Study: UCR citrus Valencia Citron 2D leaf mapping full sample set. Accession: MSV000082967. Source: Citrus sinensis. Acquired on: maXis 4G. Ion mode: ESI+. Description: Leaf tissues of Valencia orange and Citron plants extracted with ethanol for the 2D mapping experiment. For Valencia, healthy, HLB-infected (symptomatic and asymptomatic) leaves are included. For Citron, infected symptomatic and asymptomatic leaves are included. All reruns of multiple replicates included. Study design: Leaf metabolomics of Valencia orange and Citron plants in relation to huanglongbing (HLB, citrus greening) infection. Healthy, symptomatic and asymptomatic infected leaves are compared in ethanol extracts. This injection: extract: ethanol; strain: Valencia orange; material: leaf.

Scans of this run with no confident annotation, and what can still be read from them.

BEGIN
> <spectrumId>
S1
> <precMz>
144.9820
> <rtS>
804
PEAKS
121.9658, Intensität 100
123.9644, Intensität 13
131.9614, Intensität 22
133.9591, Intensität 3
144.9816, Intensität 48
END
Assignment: Likely inorganic or metal-containing ion. Confidence 0.80.

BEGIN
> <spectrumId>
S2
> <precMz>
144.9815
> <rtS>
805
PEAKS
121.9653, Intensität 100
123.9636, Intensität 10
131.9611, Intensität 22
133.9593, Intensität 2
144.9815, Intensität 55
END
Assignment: Likely inorganic or metal-containing ion. Confidence 0.80.

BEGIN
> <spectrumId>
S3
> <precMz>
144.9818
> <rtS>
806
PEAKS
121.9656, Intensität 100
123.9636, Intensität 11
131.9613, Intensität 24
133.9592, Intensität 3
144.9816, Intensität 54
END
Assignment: Likely inorganic or metal-containing ion. Confidence 0.80.

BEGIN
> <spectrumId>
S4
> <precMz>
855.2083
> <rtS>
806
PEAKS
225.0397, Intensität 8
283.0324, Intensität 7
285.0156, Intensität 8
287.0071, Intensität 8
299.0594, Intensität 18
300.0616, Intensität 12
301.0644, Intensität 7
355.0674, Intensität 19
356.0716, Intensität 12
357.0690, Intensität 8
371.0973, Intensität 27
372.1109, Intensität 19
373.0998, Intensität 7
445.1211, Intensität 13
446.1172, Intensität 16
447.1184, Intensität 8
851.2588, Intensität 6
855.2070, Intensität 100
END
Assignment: Best ion formula, uncertain: C42H40NaO18+. This scan alone may not settle the call. Confidence 0.75.
Peak assignments: 855.2070 precursor; 371.0973 C16H19O10+; 355.0674 C15H15O10+; 225.0397 C10H9O6+

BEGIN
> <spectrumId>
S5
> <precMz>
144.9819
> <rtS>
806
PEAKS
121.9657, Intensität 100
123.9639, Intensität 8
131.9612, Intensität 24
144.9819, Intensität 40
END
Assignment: Likely inorganic or metal-containing ion. Confidence 0.80.

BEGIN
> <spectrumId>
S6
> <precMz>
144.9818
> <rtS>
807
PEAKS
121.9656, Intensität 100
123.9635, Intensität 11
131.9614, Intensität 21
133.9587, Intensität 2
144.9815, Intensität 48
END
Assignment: Likely inorganic or metal-containing ion. Confidence 0.80.

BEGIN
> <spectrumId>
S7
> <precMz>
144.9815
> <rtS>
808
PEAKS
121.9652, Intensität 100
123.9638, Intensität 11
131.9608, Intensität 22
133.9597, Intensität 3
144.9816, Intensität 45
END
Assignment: Likely inorganic or metal-containing ion. Confidence 0.80.

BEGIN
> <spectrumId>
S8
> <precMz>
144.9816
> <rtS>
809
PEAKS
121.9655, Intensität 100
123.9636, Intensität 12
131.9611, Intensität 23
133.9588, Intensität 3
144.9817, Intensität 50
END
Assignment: Likely inorganic or metal-containing ion. Confidence 0.80.

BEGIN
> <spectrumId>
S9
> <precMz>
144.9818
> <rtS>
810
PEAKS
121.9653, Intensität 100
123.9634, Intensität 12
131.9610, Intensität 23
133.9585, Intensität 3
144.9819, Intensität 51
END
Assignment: Likely inorganic or metal-containing ion. Confidence 0.80.

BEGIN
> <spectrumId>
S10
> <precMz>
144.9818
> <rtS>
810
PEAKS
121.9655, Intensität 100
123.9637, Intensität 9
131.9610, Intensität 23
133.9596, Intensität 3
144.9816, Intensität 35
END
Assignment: Likely inorganic or metal-containing ion. Confidence 0.80.

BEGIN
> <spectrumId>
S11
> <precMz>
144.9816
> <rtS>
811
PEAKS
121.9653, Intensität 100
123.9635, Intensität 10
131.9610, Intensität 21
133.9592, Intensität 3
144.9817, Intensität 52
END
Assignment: Likely inorganic or metal-containing ion. Confidence 0.80.

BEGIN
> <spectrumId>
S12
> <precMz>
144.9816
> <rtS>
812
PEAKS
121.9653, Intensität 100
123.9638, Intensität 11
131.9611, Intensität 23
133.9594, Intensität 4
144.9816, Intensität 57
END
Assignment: Likely inorganic or metal-containing ion. Confidence 0.80.

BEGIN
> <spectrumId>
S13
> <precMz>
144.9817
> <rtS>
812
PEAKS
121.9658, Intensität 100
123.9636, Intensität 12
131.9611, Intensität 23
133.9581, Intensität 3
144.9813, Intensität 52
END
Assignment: Likely inorganic or metal-containing ion. Confidence 0.80.

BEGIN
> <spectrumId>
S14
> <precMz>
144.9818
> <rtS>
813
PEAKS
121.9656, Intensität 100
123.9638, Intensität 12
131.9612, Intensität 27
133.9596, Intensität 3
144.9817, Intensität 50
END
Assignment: Likely inorganic or metal-containing ion. Confidence 0.80.

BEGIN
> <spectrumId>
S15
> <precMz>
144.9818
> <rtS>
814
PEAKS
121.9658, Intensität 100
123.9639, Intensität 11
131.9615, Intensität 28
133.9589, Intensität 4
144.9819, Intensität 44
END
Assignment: Likely inorganic or metal-containing ion. Confidence 0.80.

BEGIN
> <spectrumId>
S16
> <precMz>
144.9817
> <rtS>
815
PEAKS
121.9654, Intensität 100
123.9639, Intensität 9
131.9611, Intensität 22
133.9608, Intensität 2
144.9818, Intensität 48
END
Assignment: Likely inorganic or metal-containing ion. Confidence 0.80.

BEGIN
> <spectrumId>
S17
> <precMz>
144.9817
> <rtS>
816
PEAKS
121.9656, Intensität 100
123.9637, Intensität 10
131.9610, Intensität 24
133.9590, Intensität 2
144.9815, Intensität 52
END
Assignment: Likely inorganic or metal-containing ion. Confidence 0.80.

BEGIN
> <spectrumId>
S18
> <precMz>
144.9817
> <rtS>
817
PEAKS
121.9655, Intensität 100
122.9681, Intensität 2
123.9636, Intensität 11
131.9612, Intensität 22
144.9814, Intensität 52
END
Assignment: Likely inorganic or metal-containing ion. Confidence 0.80.

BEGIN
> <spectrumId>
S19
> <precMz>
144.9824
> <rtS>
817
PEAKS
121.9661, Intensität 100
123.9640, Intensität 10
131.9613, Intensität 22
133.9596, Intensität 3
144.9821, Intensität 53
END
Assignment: Likely inorganic or metal-containing ion. Confidence 0.80.

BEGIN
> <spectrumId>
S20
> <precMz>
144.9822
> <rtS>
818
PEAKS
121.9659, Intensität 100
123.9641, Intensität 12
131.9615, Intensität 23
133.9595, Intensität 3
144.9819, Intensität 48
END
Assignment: Likely inorganic or metal-containing ion. Confidence 0.80.

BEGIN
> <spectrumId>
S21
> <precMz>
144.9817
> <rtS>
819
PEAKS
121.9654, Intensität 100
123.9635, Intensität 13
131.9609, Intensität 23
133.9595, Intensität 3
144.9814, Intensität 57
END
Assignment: Likely inorganic or metal-containing ion. Confidence 0.80.

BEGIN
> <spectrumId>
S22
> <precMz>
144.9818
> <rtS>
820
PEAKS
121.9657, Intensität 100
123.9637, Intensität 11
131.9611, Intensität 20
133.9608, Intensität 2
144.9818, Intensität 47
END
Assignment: Likely inorganic or metal-containing ion. Confidence 0.80.

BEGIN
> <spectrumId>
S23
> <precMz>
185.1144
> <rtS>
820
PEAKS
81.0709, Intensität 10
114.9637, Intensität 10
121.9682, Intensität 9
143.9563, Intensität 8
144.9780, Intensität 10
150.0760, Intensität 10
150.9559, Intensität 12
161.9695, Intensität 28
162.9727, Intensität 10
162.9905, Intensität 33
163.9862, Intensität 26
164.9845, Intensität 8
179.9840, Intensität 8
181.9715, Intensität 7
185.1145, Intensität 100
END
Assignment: Neutral losses: H2O + NH3 to 150.0760.

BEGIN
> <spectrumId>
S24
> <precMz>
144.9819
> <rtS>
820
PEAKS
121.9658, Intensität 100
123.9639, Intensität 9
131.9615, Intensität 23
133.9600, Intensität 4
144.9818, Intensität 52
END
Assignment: Likely inorganic or metal-containing ion. Confidence 0.80.

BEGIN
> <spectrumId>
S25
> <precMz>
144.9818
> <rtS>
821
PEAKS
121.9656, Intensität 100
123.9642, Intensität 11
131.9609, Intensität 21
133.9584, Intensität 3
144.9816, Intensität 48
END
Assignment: Likely inorganic or metal-containing ion. Confidence 0.80.
